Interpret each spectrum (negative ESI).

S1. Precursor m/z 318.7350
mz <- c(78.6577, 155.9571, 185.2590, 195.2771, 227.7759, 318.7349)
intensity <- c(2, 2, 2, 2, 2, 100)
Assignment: Likely inorganic or metal-containing ion. This scan alone may not settle the call. Estimated probability 0.78. Observed at 746 s. Collision energy 25.

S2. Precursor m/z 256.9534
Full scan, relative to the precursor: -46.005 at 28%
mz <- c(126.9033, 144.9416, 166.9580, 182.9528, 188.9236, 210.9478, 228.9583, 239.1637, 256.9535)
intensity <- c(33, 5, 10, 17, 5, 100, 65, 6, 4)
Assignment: Likely inorganic or metal-containing ion. Estimated probability 0.80. Observed at 739 s. Collision energy 25.

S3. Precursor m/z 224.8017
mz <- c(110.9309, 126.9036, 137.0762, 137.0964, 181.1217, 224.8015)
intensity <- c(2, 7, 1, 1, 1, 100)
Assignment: Likely inorganic or metal-containing ion. Estimated probability 0.80. Observed at 745 s. Collision energy 25.

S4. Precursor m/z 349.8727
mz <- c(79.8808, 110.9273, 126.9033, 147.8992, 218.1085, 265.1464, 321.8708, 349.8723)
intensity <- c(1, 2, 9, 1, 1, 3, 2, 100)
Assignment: Likely inorganic or metal-containing ion. This scan alone may not settle the call. Estimated probability 0.78. Observed at 739 s. Collision energy 25.

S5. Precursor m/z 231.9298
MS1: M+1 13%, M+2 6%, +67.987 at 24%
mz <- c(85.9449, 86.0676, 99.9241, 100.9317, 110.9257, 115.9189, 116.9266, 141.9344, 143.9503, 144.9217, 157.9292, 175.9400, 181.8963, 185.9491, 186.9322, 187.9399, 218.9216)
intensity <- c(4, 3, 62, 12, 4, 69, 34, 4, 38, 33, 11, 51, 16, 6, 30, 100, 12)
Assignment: Likely inorganic or metal-containing ion. Estimated probability 0.80. Observed at 745 s. Collision energy 25.

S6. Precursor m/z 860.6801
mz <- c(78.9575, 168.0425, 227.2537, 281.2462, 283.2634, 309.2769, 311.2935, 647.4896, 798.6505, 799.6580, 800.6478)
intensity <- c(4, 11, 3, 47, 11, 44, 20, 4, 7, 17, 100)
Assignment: Ion formula probably C48H94NO11-. Another ion of the same compound would help confirm this. Estimated probability 0.62. The spectrum may be mixed. Observed at 744 s. Collision energy 25.
Fragment ions: m/z 281.2462 C18H33O2-; m/z 309.2769 C20H37O2-; m/z 311.2935 C20H39O2-; m/z 799.6580 C47H91O9- (CH3NO2 lost)

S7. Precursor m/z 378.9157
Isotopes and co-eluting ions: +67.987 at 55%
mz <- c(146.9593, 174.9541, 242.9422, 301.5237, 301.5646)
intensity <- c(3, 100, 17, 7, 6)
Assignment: Likely inorganic or metal-containing ion. Estimated probability 0.80. Observed at 745 s. Collision energy 25.

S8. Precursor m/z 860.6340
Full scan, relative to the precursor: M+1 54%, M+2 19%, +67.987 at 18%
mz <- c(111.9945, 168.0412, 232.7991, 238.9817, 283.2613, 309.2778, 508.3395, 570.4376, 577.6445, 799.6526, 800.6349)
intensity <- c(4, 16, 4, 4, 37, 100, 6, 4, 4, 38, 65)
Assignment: Ion C47H91NO10P-, likely [M+HCOO]- of C46H90NO8P; structure open. Likely class: Glycerophospholipids. Estimated probability 0.87. Observed at 740 s. Collision energy 25.
Fragment ions: m/z 168.0412 C4H11NO4P-; m/z 283.2613 C18H35O2-; m/z 309.2778 C20H37O2-

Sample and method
Sample origin: Mus musculus
Instrument: Thermo Q Exactive Plus Orbitrap
Preparation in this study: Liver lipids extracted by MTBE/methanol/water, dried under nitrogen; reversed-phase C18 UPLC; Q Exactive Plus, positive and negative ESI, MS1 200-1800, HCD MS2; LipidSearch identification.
Method: negative mode, reversed phase C18
Treatment: high-fat diet
Genotype: LBP overexpression knock-in (LBP KI/KI)
Time: 16 weeks
Material: liver
Project: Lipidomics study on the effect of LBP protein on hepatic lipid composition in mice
